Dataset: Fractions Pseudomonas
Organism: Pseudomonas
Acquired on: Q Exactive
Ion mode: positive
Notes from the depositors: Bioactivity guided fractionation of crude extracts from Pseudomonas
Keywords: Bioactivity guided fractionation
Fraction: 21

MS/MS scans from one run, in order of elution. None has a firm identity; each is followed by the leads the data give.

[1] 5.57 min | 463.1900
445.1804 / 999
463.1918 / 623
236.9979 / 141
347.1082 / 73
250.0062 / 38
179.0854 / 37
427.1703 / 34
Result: Ranked ion formulas (unconfirmed): C23H29ClFN4O3+ (94% of fragment height). Precursor loses H2O to 445.1804.

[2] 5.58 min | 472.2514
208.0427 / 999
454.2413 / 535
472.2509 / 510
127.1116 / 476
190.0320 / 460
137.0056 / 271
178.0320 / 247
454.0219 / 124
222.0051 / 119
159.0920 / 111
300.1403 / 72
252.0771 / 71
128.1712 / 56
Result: Assigned ions: 454.2413 C27H36NO3S+, 208.0427 C10H10NO2S+, 127.1116 C8H15O+. Ion C27H38NO4S+, likely [M+H]+ of C27H37NO4S; structure open. Estimated probability 0.72.

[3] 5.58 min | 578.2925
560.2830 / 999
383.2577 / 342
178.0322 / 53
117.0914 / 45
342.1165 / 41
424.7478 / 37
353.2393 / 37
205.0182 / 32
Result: Ranked ion formulas (unconfirmed): C28H45NNaO10+ (88% of fragment height). Top candidate: [M+Na]+ of C28H45NO10. If C28H45NNaO10+: fragment formulas: 560.2830 C28H43NNaO9+, 383.2577 C25H35O3+, 178.0322 C3H9NNaO6+, 117.0914 C6H13O2+. Precursor loses H2O to 560.2830.

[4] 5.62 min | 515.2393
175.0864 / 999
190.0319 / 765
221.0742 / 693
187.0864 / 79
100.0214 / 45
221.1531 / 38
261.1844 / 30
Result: Ranked ion formulas (unconfirmed): C28H39N2O3S2+ (100% of fragment height).

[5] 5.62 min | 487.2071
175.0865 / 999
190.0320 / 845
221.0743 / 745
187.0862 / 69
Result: Ranked ion formulas (unconfirmed): C26H35N2O3S2+ (100% of fragment height).

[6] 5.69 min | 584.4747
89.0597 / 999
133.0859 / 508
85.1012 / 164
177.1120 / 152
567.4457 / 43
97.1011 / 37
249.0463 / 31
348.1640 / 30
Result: Assigned ions: 133.0859 C6H13O3+, 89.0597 C4H9O2+, 85.1012 C6H13+. [M+NH4]+ of C30H62O9; a weak lead is CCCCCCCCCCCCCCOCCOCCOCCOCCOCCOCCOCCOCCO or something close to it. Estimated probability 0.64.
Ranked candidates for C30H62O9 [M+NH4]+: CCCCCCCCCCCCCCOCCOCCOCCOCCOCCOCCOCCOCCO, p=0.64; other, p=0.36

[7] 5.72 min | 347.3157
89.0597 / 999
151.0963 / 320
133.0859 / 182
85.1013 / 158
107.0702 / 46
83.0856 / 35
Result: Fragments: 151.0963 C6H15O4+, 107.0702 C4H11O3+, 85.1013 C6H13+. [M+H]+ of C20H42O4; probably 2-[2-(2-tetradecoxyethoxy)ethoxy]ethanol, CCCCCCCCCCCCCCOCCOCCOCCO or a near isomer. Estimated probability 0.72.
Ranked candidates for C20H42O4 [M+H]+: 2-[2-(2-tetradecoxyethoxy)ethoxy]ethanol, CCCCCCCCCCCCCCOCCOCCOCCO, p=0.72; other, p=0.28

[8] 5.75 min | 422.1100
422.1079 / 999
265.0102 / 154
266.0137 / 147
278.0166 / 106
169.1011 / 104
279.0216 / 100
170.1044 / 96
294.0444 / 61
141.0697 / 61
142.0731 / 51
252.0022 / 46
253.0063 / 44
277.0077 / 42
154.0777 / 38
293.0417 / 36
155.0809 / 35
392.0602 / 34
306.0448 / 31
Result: Small ions: 169.1011 C13H13+, 155.0809 C7H11N2O2+, 141.0697 C11H9+.

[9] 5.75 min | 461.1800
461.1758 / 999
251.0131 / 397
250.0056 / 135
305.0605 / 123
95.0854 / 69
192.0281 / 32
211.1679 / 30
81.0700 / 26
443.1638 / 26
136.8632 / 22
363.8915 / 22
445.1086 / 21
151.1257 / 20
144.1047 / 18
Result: Small ions: 95.0854 C7H11+, 81.0700 C6H9+.

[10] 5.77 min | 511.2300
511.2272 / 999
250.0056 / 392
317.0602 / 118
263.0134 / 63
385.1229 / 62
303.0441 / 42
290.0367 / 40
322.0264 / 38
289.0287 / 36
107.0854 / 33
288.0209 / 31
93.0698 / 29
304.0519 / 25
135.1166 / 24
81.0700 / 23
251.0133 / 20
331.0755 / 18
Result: Small ions: 135.1166 C10H15+, 107.0854 C8H11+, 93.0698 C7H9+, 81.0700 C6H9+.

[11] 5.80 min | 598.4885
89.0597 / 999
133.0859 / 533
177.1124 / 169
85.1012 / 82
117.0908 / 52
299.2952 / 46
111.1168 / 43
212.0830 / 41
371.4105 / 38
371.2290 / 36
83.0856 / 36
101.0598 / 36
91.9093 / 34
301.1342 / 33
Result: Fragments: 299.2952 C19H39O2+, 117.0908 C6H13O2+, 85.1012 C6H13+. [M+NH4]+ of C31H64O9; a weak lead is CCCCCCCCCCCCCCCOCCOCCOCCOCCOCCOCCOCCOCCO or something close to it. Estimated probability 0.67.
Ranked candidates for C31H64O9 [M+NH4]+: CCCCCCCCCCCCCCCOCCOCCOCCOCCOCCOCCOCCOCCO, p=0.67; other, p=0.33

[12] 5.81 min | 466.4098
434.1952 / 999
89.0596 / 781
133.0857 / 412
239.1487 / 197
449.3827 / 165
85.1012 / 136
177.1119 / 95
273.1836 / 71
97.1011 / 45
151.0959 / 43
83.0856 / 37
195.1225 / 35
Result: Ion C25H56NO6+, likely [M+NH4]+ of C25H52O6; structure open. A better scan would help confirm this. Estimated probability 0.91.
Ranked candidates for C25H52O6 [M+NH4]+: CCCCCCCCCCCCCCCOCCOCCOCCOCCOCCO, p=0.48; other, p=0.52

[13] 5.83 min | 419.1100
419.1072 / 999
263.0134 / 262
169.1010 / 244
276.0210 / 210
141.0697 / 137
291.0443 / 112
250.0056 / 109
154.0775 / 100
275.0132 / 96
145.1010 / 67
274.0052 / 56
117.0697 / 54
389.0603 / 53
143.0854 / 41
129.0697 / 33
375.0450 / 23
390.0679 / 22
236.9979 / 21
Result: Small ions: 169.1010 C13H13+, 145.1010 C11H13+, 143.0854 C11H11+, 141.0697 C11H9+, 117.0697 C9H9+.

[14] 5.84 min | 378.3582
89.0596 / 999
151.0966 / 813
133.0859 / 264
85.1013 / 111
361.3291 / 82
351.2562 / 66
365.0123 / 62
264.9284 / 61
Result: Fragments: 151.0966 C6H15O4+, 85.1013 C6H13+. [M+NH4]+ of C21H44O4; a weak lead is 2-[2-(2-pentadecoxyethoxy)ethoxy]ethanol, CCCCCCCCCCCCCCCOCCOCCOCCO or something close to it. Estimated probability 0.66.
Ranked candidates for C21H44O4 [M+NH4]+: 2-[2-(2-pentadecoxyethoxy)ethoxy]ethanol, CCCCCCCCCCCCCCCOCCOCCOCCO, p=0.66; other, p=0.34

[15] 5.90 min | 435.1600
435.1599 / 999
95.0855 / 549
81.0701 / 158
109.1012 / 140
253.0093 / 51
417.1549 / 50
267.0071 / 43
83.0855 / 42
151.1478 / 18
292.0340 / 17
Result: Ranked ion formulas (unconfirmed): C17H27N2O11+ (65% of fragment height); C29H23O4+ (73% of fragment height). Small ions: 109.1012 C8H13+, 95.0855 C7H11+, 83.0855 C6H11+, 81.0701 C6H9+.

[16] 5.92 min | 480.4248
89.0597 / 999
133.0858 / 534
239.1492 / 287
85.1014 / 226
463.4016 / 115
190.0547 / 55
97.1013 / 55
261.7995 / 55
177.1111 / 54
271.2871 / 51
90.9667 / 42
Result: Main product ions: 239.1492 C10H23O6+, 85.1014 C6H13+. [M+NH4]+ of C26H54O6; a weak lead is 2-[2-[2-[2-(2-hexadecoxyethoxy)ethoxy]ethoxy]ethoxy]ethanol, CCCCCCCCCCCCCCCCOCCOCCOCCOCCOCCO or something close to it. Estimated probability 0.68.
Ranked candidates for C26H54O6 [M+NH4]+: 2-[2-[2-[2-(2-hexadecoxyethoxy)ethoxy]ethoxy]ethoxy]ethanol, CCCCCCCCCCCCCCCCOCCOCCOCCOCCOCCO, p=0.68; other, p=0.32

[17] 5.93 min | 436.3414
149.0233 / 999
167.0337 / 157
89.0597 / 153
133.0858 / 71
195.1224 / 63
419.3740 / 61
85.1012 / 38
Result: Assigned ions: 167.0337 C8H7O4+, 149.0233 C8H5O3+. Tentative composition C26H46NO4+. Estimated probability 0.83.
Ranked candidates for C26H42O4 [M+NH4]+: Octyl decyl phthalate, CCCCCCCCCCOC(=O)c1ccccc1C(=O)OCCCCCCCC, p=0.10; Dinonyl phthalate, CCCCCCCCCOC(=O)c1ccccc1C(=O)OCCCCCCCCC, p=0.03; other, p=0.87

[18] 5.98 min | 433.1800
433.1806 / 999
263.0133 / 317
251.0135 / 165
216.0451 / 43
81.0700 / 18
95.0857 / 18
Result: Small ions: 95.0857 C7H11+, 81.0700 C6H9+.

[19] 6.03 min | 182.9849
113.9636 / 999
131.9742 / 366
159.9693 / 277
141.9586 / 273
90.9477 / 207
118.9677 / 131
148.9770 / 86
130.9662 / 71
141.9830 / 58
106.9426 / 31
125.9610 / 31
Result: Reads as inorganic or metal-containing ion. Estimated probability 0.80.

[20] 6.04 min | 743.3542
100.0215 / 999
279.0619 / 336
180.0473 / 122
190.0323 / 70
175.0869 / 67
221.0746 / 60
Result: Ranked ion formulas (unconfirmed): C43H55N2O5S2+ (88% of fragment height). Top candidate: [M+H]+ of C43H54N2O5S2. If C43H55N2O5S2+: fragments: 279.0619 C13H15N2OS2+, 180.0473 C9H10NOS+, 100.0215 C4H6NS+.

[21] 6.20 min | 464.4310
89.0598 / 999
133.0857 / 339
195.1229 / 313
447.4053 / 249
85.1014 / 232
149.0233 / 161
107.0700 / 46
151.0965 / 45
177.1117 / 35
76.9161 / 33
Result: [M+NH4]+ of C26H54O5; a weak lead is 2-[2-[2-(2-octadecoxyethoxy)ethoxy]ethoxy]ethanol, CCCCCCCCCCCCCCCCCCOCCOCCOCCOCCO or something close to it. Likely class: Organooxygen compounds. Estimated probability 0.68.
Ranked candidates for C26H54O5 [M+NH4]+: 2-[2-[2-(2-octadecoxyethoxy)ethoxy]ethoxy]ethanol, CCCCCCCCCCCCCCCCCCOCCOCCOCCOCCO, p=0.68; other, p=0.32

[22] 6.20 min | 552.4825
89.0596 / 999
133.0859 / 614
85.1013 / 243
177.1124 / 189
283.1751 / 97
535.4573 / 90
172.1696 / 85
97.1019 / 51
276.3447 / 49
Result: [M+NH4]+ of C30H62O7; a weak lead is CCCCCCCCCCCCCCCCCCOCCOCCOCCOCCOCCOCCO or something close to it. Estimated probability 0.64.
Ranked candidates for C30H62O7 [M+NH4]+: CCCCCCCCCCCCCCCCCCOCCOCCOCCOCCOCCOCCO, p=0.64; other, p=0.36

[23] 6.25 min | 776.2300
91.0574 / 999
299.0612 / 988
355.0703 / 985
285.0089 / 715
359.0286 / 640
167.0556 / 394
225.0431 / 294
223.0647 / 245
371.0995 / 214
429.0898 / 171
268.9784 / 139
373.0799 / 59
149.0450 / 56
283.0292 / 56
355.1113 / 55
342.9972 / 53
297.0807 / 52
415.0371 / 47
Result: Reads as siloxane background ion. Estimated probability 0.95.

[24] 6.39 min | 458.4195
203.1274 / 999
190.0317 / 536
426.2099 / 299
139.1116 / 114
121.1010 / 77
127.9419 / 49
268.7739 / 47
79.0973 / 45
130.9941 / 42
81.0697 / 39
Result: Small ions: 139.1116 C9H15O+, 121.1010 C9H13+.

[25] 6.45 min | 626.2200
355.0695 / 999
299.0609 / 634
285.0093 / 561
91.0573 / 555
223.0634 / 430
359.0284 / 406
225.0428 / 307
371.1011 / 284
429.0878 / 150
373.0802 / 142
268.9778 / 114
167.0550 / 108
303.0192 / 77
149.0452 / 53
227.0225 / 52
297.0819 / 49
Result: Reads as siloxane background ion. Estimated probability 0.95.
